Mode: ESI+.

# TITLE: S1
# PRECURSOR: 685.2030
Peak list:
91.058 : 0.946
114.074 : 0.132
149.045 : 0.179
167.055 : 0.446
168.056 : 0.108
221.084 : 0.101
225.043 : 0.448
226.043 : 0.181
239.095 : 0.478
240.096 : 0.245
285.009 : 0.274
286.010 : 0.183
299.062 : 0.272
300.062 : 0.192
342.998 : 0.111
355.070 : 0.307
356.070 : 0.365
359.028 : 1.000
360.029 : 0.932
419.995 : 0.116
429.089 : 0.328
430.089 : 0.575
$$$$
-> Unknown. Retention 658 s.

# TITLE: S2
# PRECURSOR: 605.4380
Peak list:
81.071 : 0.024 C6H9+
87.045 : 0.232 C4H7O2+
88.048 : 0.028
95.086 : 0.040 C7H11+
109.101 : 0.052 C8H13+
121.065 : 0.087 C8H9O+
122.068 : 0.029
163.075 : 0.054 C10H11O2+
164.079 : 0.024
177.127 : 0.487 C12H17O+
178.131 : 0.249
195.099 : 0.119 C9H16NaO3+
207.101 : 0.280 C12H15O3+
208.105 : 0.139
219.138 : 0.031 C14H19O2+
263.164 : 0.250 C16H23O3+
264.167 : 0.214
321.167 : 0.082
411.346 : 0.041
433.329 : 0.023 C25H46NaO4+
517.387 : 0.053 C30H54NaO5+
605.437 : 1.000 C34H62NaO7+ (precursor)
$$$$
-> Tentative composition C34H62NaO7+. Retention 658 s.

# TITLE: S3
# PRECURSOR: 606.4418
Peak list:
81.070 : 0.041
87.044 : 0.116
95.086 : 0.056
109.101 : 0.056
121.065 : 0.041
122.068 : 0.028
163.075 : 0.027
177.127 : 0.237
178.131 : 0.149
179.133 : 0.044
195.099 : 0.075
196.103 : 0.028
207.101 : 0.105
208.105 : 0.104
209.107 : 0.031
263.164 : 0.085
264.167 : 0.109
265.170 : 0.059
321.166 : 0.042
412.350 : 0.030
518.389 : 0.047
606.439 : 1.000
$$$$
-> Unassigned. Retention 661 s.

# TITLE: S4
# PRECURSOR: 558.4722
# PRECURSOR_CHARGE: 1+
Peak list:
81.070 : 0.523 C6H9+
83.050 : 0.150 C5H7O+
83.086 : 0.412 C6H11+
85.065 : 0.205 C5H9O+
93.070 : 0.076 C7H9+
95.050 : 0.097 C6H7O+
95.086 : 1.000 C7H11+
97.065 : 0.073 C6H9O+
97.102 : 0.163 C7H13+
101.060 : 0.566 C5H9O2+
109.101 : 0.270 C8H13+
111.044 : 0.168 C6H7O2+
111.081 : 0.143 C7H11O+
111.117 : 0.075 C8H15+
113.060 : 0.302 C6H9O2+
123.117 : 0.115 C9H15+
129.055 : 0.296 C6H9O3+
129.091 : 0.108 C7H13O2+
131.070 : 0.133 C6H11O3+
137.133 : 0.078 C10H17+
159.102 : 0.229 C8H15O3+
411.312 : 0.104
$$$$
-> Tentative composition C32H64NO6+. Retention 668 s.

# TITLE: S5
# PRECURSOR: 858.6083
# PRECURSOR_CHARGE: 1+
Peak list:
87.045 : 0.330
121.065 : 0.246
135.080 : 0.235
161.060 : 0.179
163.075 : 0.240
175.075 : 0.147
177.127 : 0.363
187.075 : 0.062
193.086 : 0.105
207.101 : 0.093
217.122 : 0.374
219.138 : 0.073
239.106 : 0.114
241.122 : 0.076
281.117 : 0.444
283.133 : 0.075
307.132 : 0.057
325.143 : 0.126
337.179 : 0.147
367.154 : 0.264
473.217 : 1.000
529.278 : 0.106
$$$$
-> Not annotated. Retention 670 s.

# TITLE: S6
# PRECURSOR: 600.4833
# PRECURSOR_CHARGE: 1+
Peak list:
81.070 : 1.000 C6H9+
83.086 : 0.263 C6H11+
85.065 : 0.167 C5H9O+
85.102 : 0.313 C6H13+
95.086 : 0.917 C7H11+
97.102 : 0.245 C7H13+
109.101 : 0.781 C8H13+
113.060 : 0.148 C6H9O2+
123.117 : 0.212 C9H15+
299.185 : 0.567 C16H27O5+
313.273 : 0.355
327.216 : 0.164
341.232 : 0.167 C19H33O5+
355.247 : 0.348
369.264 : 0.222 C21H37O5+
383.279 : 0.657 C22H39O5+
411.307 : 0.277
411.347 : 0.445 C25H47O4+
439.385 : 0.397
453.394 : 0.695 C28H53O4+
495.404 : 0.531 C30H55O5+
565.482 : 0.340
$$$$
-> Tentative composition C34H66NO7+. Retention 671 s.

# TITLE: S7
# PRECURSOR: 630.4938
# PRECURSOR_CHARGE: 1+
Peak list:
81.070 : 0.175 C6H9+
83.050 : 0.062 C5H7O+
83.086 : 0.109 C6H11+
85.102 : 0.137 C6H13+
95.086 : 0.306 C7H11+
97.102 : 0.078 C7H13+
101.060 : 0.176 C5H9O2+
109.101 : 0.176 C8H13+
111.044 : 0.282 C6H7O2+
123.117 : 0.063 C9H15+
129.055 : 0.179 C6H9O3+
147.065 : 0.063 C6H11O4+
183.174 : 0.066 C12H23O+
185.081 : 0.518 C9H13O4+
257.211 : 0.082 C15H29O3+
285.243 : 0.079 C17H33O3+
313.273 : 0.060
357.227 : 0.134
385.258 : 0.294 C21H37O6+
413.289 : 0.292 C23H41O6+
441.322 : 0.138 C25H45O6+
467.409 : 1.000 C29H55O4+
$$$$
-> Tentative composition C35H68NO8+. (p = 0.81). Retention 672 s.

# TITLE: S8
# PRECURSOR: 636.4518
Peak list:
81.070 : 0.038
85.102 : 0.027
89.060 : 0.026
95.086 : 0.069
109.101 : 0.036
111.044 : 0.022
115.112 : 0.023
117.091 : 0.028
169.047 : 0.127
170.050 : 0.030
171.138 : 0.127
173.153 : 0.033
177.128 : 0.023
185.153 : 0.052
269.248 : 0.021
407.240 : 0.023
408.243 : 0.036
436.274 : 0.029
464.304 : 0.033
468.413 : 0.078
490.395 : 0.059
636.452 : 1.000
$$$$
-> Losses from the precursor: C6H10O4 to 490.395. Retention 672 s.

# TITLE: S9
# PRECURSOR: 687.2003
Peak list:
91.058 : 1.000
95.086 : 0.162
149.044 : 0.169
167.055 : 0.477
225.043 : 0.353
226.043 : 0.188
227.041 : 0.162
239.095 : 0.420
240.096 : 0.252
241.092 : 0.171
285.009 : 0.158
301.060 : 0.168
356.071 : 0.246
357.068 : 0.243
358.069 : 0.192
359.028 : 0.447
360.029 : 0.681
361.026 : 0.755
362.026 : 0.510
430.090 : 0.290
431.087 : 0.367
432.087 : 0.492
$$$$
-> No confident match or formula. Retention 676 s.

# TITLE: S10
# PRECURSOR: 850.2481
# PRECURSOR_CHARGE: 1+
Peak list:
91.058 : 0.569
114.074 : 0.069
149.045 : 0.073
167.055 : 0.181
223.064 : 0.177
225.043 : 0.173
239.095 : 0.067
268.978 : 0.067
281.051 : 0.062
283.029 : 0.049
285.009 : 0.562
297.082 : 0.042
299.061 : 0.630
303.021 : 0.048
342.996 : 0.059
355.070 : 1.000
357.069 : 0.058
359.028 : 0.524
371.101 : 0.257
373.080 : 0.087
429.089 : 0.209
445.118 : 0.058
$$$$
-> Likely siloxane background ion. (p = 0.95). Retention 679 s.

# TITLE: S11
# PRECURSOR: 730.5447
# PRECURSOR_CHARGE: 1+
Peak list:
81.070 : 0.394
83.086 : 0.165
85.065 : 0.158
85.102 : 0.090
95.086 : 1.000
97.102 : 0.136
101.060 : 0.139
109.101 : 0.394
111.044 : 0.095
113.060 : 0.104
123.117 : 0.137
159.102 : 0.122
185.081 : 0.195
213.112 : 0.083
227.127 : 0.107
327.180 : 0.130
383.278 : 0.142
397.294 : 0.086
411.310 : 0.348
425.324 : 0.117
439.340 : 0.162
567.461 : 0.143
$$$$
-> No confident match or formula. Retention 688 s.

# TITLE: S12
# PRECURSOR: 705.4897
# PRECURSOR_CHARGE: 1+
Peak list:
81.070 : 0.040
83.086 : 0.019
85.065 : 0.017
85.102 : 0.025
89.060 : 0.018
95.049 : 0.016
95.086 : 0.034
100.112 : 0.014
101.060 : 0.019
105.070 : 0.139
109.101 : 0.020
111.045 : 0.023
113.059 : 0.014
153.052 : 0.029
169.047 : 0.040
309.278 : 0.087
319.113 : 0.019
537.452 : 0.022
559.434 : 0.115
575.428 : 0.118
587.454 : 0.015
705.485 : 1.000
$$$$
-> Losses from the precursor: C6H10O4 to 559.434. Retention 694 s.

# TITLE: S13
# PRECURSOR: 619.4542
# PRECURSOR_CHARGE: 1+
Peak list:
81.071 : 0.046 C6H9+
83.086 : 0.017 C6H11+
85.102 : 0.021 C6H13+
95.086 : 0.146 C7H11+
97.102 : 0.014 C7H13+
109.102 : 0.040 C8H13+
123.117 : 0.012 C9H15+
155.143 : 0.010 C10H19O+
159.101 : 0.012 C8H15O3+
181.083 : 0.104 C8H14NaO3+
211.206 : 0.010 C14H27O+
335.182 : 0.016
363.213 : 0.011
391.247 : 0.031 C21H36NaO5+
397.292 : 0.014 C21H42NaO5+
412.314 : 0.014
419.277 : 0.055 C23H40NaO5+
439.378 : 0.042 C25H52NaO4+
447.307 : 0.041
461.360 : 0.034 C27H50NaO4+
475.338 : 0.011
619.453 : 1.000 C35H64NaO7+ (precursor)
$$$$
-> Tentative composition C35H64NaO7+. (p = 0.81). Retention 697 s.

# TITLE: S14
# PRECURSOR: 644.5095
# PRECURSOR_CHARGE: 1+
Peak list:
81.070 : 0.243 C6H9+
83.050 : 0.079 C5H7O+
83.086 : 0.118 C6H11+
85.102 : 0.089 C6H13+
95.086 : 0.433 C7H11+
97.102 : 0.126 C7H13+
101.060 : 0.204 C5H9O2+
109.101 : 0.294 C8H13+
111.044 : 0.350 C6H7O2+
123.117 : 0.128 C9H15+
129.055 : 0.169 C6H9O3+
147.065 : 0.058 C6H11O4+
185.081 : 0.570 C9H13O4+
271.226 : 0.071 C16H31O3+
285.242 : 0.083
371.244 : 0.055 C20H35O6+
385.258 : 0.142
399.274 : 0.291 C22H39O6+
413.289 : 0.225 C23H41O6+
427.305 : 0.145 C24H43O6+
467.410 : 0.052 C29H55O4+
481.425 : 1.000 C30H57O4+
$$$$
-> Likely formula C36H66O8 ([M+NH4]+, ion C36H70NO8+). Likely class: Glycerolipids. (p = 0.89). Retention 698 s.

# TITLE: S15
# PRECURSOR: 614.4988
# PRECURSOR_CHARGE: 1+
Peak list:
81.070 : 0.227 C6H9+
83.086 : 0.074 C6H11+
85.102 : 0.121 C6H13+
95.086 : 1.000 C7H11+
97.102 : 0.060 C7H13+
99.081 : 0.057 C6H11O+
109.101 : 0.174 C8H13+
123.117 : 0.064 C9H15+
141.091 : 0.064 C8H13O2+
155.143 : 0.060 C10H19O+
159.102 : 0.129 C8H15O3+
183.174 : 0.046 C12H23O+
313.201 : 0.172 C17H29O5+
341.232 : 0.100 C19H33O5+
369.263 : 0.302 C21H37O5+
383.279 : 0.045
397.295 : 0.356 C23H41O5+
425.325 : 0.290
439.379 : 0.503 C27H51O4+
453.353 : 0.117
467.412 : 0.069
481.388 : 0.113
$$$$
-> Tentative composition C35H68NO7+. Retention 698 s.

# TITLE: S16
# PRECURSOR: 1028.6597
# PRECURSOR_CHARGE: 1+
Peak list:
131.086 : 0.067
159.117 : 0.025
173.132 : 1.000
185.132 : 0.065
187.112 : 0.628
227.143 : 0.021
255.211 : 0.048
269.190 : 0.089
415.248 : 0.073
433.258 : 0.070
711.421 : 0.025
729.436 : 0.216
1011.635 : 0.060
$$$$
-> Unassigned. Retention 700 s.

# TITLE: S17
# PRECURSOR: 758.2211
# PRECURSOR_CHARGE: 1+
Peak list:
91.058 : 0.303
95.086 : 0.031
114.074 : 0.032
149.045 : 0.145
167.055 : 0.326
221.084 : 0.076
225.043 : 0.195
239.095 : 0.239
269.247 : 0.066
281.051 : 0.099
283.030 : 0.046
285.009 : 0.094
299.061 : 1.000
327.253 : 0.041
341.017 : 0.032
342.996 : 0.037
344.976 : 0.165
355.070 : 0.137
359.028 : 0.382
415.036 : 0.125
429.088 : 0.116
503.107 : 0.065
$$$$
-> Likely siloxane background ion. (p = 0.95). Retention 704 s.

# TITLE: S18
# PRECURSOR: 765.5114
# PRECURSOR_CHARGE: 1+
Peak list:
95.086 : 0.120 C7H11+
169.047 : 0.385 C6H10NaO4+
223.095 : 0.156 C10H16NaO4+
237.110 : 0.120 C11H18NaO4+
267.084 : 0.146 C11H16NaO6+
309.131 : 0.352 C14H22NaO6+
326.097 : 0.095
339.106 : 0.091 C14H20NaO8+
367.284 : 0.094 C22H39O4+
381.152 : 0.422 C17H26NaO8+
419.313 : 0.342 C24H44NaO4+
447.302 : 0.125
463.303 : 0.600 C25H44NaO6+
491.333 : 0.109
507.293 : 0.143 C26H44NaO8+
521.307 : 0.113
535.324 : 1.000 C28H48NaO8+
549.340 : 0.187 C29H50NaO8+
563.356 : 0.081 C30H52NaO8+
593.366 : 0.972 C31H54NaO9+
609.360 : 0.228
719.504 : 0.207
$$$$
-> Likely formula C41H74O11 ([M+Na]+, ion C41H74NaO11+). (p = 0.78). Retention 706 s.

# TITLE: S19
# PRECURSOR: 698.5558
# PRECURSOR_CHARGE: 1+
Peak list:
81.070 : 0.224 C6H9+
83.086 : 0.118 C6H11+
85.065 : 0.064 C5H9O+
85.102 : 0.082 C6H13+
93.070 : 0.056 C7H9+
95.086 : 1.000 C7H11+
97.102 : 0.125 C7H13+
109.101 : 0.542 C8H13+
111.117 : 0.055 C8H15+
119.086 : 0.068 C9H11+
123.117 : 0.086 C9H15+
125.096 : 0.052 C8H13O+
141.091 : 0.062 C8H13O2+
155.107 : 0.053 C9H15O2+
159.102 : 0.120 C8H15O3+
173.117 : 0.130 C9H17O3+
227.128 : 0.059 C12H19O4+
369.227 : 0.804 C20H33O6+
411.311 : 0.104 C24H43O5+
425.331 : 0.074
509.420 : 0.416 C31H57O5+
523.435 : 0.454
$$$$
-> Tentative composition C40H76NO8+. Retention 707 s.

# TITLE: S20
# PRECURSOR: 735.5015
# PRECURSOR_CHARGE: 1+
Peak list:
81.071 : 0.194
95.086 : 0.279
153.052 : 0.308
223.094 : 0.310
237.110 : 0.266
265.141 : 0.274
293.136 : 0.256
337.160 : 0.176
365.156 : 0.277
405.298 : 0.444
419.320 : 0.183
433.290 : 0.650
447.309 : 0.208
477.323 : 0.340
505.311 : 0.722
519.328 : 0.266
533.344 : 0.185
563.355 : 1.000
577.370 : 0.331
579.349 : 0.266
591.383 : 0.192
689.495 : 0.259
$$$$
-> Tentative composition C40H72NaO10+. Retention 720 s.

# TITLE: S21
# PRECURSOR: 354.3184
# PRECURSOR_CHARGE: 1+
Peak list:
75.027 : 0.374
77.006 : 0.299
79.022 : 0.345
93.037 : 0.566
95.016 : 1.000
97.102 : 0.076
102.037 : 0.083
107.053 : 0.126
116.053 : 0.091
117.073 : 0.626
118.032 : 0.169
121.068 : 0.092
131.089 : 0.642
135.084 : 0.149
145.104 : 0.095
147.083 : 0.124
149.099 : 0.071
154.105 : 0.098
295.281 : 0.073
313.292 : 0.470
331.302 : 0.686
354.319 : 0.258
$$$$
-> Unknown. Retention 723 s.

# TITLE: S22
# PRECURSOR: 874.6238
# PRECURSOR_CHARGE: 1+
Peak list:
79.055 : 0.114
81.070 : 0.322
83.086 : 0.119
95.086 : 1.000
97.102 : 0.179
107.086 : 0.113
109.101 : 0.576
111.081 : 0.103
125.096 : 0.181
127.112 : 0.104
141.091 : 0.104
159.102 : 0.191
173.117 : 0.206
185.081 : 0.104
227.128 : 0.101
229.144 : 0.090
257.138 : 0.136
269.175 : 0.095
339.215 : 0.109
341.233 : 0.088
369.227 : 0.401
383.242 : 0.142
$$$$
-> Not annotated. Retention 723 s.

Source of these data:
Mass spectrometer: Q Exactive
Method: Q Exactive, positive mode, top5 DDA
Material: standard N-geranyl-L-glutamic acid
Run type: standard
Dataset: Pseudonitzschia Cell Extracts 191228
MassIVE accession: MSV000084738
